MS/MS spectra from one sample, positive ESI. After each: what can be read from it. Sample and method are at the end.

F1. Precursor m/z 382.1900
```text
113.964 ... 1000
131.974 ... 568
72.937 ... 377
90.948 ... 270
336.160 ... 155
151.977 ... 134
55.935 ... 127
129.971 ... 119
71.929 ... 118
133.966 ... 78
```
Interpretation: Reads as iron adduct ion (FeC18H34N2O3+). Elutes at 444 s.

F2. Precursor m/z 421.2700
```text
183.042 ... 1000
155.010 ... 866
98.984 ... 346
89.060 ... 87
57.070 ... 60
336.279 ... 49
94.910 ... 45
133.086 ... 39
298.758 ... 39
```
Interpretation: Best ion formula, uncertain: C21H42O6P+. Elutes at 445 s.
Peak assignments: 57.070: C4H9+ | 98.984: H4O4P+ | 155.010: C3H8O5P+ | 183.042: C5H12O5P+

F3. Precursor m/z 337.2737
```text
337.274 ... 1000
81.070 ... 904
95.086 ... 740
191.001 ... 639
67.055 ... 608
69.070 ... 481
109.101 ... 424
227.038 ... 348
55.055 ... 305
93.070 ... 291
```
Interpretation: A weak lead: MG 18:2, C21H38O4, [M+H-H2O]+. Elutes at 445 s.
Peak assignments: 55.055: C4H7+ | 67.055: C5H7+ | 69.070: C5H9+ | 81.070: C6H9+ | 93.070: C7H9+ | 95.086: C7H11+ | 109.101: C8H13+ | 337.274: C21H37O3+ precursor

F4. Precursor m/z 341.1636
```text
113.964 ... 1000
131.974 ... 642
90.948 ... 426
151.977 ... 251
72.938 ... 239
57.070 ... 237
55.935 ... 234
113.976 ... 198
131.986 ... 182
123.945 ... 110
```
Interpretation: Reads as iron adduct ion (FeC16H31NO3+). Elutes at 445 s.

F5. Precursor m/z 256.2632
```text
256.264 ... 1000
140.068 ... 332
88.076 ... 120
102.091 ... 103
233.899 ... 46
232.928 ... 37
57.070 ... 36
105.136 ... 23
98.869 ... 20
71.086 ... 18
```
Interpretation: C16H34NO+; most likely C16H33NO as [M+H]+. No structure assigned. Elutes at 447 s.

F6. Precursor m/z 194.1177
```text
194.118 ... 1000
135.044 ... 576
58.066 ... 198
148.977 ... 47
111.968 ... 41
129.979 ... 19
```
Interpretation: Tentatively (4-carboxyphenyl)methyl-trimethylazanium, C[N+](C)(C)Cc1ccc(C(=O)O)cc1 (C11H16NO2, [M]+). Elutes at 447 s.
Peak assignments: 58.066: C3H8N+ | 135.044: C8H7O2+ (C3H9N lost) | 194.118: C11H16NO2+ precursor
Ranked candidates for C11H16NO2 [M]+: (4-carboxyphenyl)methyl-trimethylazanium, C[N+](C)(C)Cc1ccc(C(=O)O)cc1 (0.57) | (3-carboxyphenyl)methyl-trimethylazanium, C[N+](C)(C)Cc1cccc(C(=O)O)c1 (0.06) | none of these (0.37)

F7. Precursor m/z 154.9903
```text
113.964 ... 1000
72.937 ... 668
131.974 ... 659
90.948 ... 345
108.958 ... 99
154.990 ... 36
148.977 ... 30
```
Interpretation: Likely inorganic or metal-containing ion. Elutes at 450 s.

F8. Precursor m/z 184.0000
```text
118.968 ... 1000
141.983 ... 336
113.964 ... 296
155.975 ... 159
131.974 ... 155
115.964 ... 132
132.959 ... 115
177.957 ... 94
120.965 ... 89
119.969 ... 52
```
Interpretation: Likely inorganic or metal-containing ion. Elutes at 452 s.

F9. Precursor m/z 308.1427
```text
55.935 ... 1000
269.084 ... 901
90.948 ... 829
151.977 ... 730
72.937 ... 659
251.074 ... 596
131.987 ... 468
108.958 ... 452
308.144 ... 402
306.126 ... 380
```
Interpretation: Reads as iron adduct ion (FeC16H28O2+). Elutes at 453 s.

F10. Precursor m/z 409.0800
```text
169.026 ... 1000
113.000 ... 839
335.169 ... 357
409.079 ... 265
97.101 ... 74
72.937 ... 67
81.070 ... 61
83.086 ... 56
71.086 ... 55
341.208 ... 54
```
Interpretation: By mass alone: 97.101 C7H13+, 83.086 C6H11+, 81.070 C6H9+, 71.086 C5H11+. No formula scored well. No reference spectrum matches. Elutes at 453 s.

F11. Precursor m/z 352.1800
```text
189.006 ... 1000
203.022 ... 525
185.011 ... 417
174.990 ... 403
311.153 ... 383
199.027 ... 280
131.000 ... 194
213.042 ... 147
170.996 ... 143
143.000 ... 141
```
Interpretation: Likely metal adduct ion. Elutes at 454 s.

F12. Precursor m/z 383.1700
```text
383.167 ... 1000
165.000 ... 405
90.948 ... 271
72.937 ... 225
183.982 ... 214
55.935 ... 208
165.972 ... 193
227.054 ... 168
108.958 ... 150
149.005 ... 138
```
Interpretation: Reads as iron adduct ion (FeC13H33N3O6+). This scan alone may not settle the call. Elutes at 457 s.

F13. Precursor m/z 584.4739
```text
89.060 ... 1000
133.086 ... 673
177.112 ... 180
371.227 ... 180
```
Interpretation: Tentatively CCCCCCCCCCCCCCOCCOCCOCCOCCOCCOCCOCCOCCO or a related isomer (C30H62O9, [M+NH4]+). Likely class: Organooxygen compounds. Elutes at 457 s.
Peak assignments: 89.060: C4H9O2+ | 133.086: C6H13O3+ | 177.112: C8H17O4+ | 371.227: C16H35O9+
Ranked candidates for C30H62O9 [M+NH4]+: CCCCCCCCCCCCCCOCCOCCOCCOCCOCCOCCOCCOCCO (0.60) | none of these (0.40)

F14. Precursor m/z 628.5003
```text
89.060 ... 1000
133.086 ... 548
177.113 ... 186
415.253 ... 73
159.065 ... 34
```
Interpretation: Tentatively CCCCCCCCCCCCCCOCCOCCOCCOCCOCCOCCOCCOCCOCCO or a related isomer (C32H66O10, [M+NH4]+). Likely class: Organooxygen compounds. Elutes at 458 s.
Peak assignments: 89.060: C4H9O2+ | 133.086: C6H13O3+ | 177.113: C8H17O4+
Ranked candidates for C32H66O10 [M+NH4]+: CCCCCCCCCCCCCCOCCOCCOCCOCCOCCOCCOCCOCCOCCO (0.66) | none of these (0.34)

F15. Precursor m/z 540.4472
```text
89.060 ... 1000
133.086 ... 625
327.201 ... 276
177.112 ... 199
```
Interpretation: Tentatively CCCCCCCCCCCCCCOCCOCCOCCOCCOCCOCCOCCO or a related isomer (C28H58O8, [M+NH4]+). Likely class: Organooxygen compounds. Elutes at 459 s.
Peak assignments: 327.201: C14H31O8+
Ranked candidates for C28H58O8 [M+NH4]+: CCCCCCCCCCCCCCOCCOCCOCCOCCOCCOCCOCCO (0.61) | none of these (0.39)

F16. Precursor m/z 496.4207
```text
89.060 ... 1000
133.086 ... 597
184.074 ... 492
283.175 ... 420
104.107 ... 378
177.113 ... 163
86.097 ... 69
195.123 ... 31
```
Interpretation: By mass alone: 133.086 C6H13O3+, 104.107 C5H14NO+, 89.060 C4H9O2+, 86.097 C5H12N+. No formula scored well. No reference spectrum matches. Elutes at 460 s.

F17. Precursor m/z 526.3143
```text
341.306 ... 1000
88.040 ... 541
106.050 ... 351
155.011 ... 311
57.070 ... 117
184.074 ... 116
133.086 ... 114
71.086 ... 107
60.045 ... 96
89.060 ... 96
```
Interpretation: A weak lead: LPS 18:0, C24H48NO9P, [M+H]+. Elutes at 460 s.
Peak assignments: 57.070: C4H9+ | 60.045: C2H6NO+ | 71.086: C5H11+ | 88.040: C3H6NO2+ | 89.060: C4H9O2+ | 106.050: C3H8NO3+ | 133.086: C6H13O3+ | 155.011: C3H8O5P+ | 184.074: C5H15NO4P+ | 341.306: C21H41O3+

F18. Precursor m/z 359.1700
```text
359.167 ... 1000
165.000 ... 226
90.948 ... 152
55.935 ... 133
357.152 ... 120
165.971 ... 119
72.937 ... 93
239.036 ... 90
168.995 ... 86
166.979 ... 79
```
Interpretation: Reads as iron adduct ion (FeC17H35O2S+). Elutes at 460 s.

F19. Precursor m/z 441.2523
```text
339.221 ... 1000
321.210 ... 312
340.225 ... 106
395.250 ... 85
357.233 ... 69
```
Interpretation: Formula candidates: C21H37N4O4S+ (score 0.15, explains 72%). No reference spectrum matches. Elutes at 461 s.

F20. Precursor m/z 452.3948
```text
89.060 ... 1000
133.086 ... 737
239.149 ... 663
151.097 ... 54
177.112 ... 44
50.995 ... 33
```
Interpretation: Likely CCCCCCCCCCCCCCOCCOCCOCCOCCOCCO or a close isomer (C24H50O6, [M+NH4]+). Likely class: Organooxygen compounds. Elutes at 461 s.
Peak assignments: 151.097: C6H15O4+ | 239.149: C10H23O6+
Ranked candidates for C24H50O6 [M+NH4]+: CCCCCCCCCCCCCCOCCOCCOCCOCCOCCO (0.74) | none of these (0.26)

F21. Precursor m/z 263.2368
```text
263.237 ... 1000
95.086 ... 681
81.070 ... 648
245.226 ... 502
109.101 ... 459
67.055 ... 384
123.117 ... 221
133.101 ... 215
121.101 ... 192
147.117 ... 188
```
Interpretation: The ion is C18H31O+. Likely class: Fatty Acyls. Elutes at 464 s.
Peak assignments: 67.055: C5H7+ | 81.070: C6H9+ | 95.086: C7H11+ | 109.101: C8H13+ | 121.101: C9H13+ | 123.117: C9H15+ | 133.101: C10H13+ | 147.117: C11H15+ | 245.226: C18H29+ (H2O lost) | 263.237: C18H31O+ precursor

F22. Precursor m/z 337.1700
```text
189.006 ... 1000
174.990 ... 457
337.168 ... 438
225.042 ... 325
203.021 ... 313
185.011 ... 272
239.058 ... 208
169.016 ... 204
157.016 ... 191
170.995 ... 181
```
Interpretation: Reads as nickel adduct ion (NiC15H35O2S+). Elutes at 465 s.

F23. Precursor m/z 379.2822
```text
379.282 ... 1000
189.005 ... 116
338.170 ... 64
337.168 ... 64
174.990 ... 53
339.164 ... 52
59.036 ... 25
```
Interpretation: The ion is C21H40NaO4+. This ion alone may not settle the call. Elutes at 465 s.

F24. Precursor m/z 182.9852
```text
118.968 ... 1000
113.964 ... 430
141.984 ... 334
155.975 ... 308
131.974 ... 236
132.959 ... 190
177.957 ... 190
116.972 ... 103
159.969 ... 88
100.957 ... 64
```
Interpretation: Likely inorganic or metal-containing ion. Elutes at 465 s.

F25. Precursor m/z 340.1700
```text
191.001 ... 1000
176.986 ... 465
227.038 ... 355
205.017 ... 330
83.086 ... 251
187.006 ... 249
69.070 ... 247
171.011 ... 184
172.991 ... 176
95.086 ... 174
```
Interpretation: By mass alone: 95.086 C7H11+, 83.086 C6H11+, 69.070 C5H9+. No formula scored well. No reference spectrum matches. Elutes at 466 s.

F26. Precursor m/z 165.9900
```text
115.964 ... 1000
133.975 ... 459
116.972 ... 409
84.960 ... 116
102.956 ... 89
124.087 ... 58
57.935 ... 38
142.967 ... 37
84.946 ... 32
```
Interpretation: Likely inorganic or metal-containing ion. Elutes at 469 s.

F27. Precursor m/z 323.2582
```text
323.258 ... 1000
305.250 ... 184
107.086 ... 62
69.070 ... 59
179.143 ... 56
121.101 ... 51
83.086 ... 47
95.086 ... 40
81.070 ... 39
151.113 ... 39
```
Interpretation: C20H35O3+; most likely C20H34O3 as [M+H]+. No structure assigned. Likely class: Hydroxy acids and derivatives. Elutes at 469 s.
Peak assignments: 69.070: C5H9+ | 81.070: C6H9+ | 83.086: C6H11+ | 95.086: C7H11+ | 107.086: C8H11+ | 121.101: C9H13+ | 151.113: C10H15O+ | 179.143: C12H19O+ | 323.258: C20H35O3+ precursor
Ranked candidates for C20H34O3 [M+H]+: CCCc1oc(CCCCCCCCCCC(=O)O)c(C)c1C (0.19) | CCCCCc1oc(CCCCCCCCC(=O)O)c(C)c1C (0.10) | none of these (0.71)

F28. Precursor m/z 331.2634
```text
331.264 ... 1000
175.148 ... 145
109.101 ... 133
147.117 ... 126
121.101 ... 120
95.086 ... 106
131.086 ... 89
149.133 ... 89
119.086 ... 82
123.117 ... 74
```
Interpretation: A weak lead: FA 22:5, C22H34O2, [M+H]+. Elutes at 470 s.
Peak assignments: 95.086: C7H11+ | 109.101: C8H13+ | 119.086: C9H11+ | 121.101: C9H13+ | 123.117: C9H15+ | 131.086: C10H11+ | 147.117: C11H15+ | 149.133: C11H17+ | 175.148: C13H19+ | 331.264: C22H35O2+ precursor

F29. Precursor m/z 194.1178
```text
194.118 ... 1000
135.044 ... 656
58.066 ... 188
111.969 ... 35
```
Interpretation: Tentatively (4-carboxyphenyl)methyl-trimethylazanium, C[N+](C)(C)Cc1ccc(C(=O)O)cc1 (C11H16NO2, [M]+). Elutes at 477 s.
Peak assignments: 58.066: C3H8N+ | 135.044: C8H7O2+ (C3H9N lost) | 194.118: C11H16NO2+ precursor
Ranked candidates for C11H16NO2 [M]+: (4-carboxyphenyl)methyl-trimethylazanium, C[N+](C)(C)Cc1ccc(C(=O)O)cc1 (0.58) | (3-carboxyphenyl)methyl-trimethylazanium, C[N+](C)(C)Cc1cccc(C(=O)O)c1 (0.06) | none of these (0.36)

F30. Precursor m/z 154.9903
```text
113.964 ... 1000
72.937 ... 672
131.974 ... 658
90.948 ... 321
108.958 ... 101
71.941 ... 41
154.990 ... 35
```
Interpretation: Likely inorganic or metal-containing ion. Elutes at 480 s.

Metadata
Sample origin: Mus musculus
MS platform: Q Exactive
Sample metadata: method: reverse phase C18, positive ESI, Q Exactive; material: ileum; extract: methanol-water (1:1)
Dataset: ABX 3D Mouse Plates 1-16
Keywords: 3DMouse
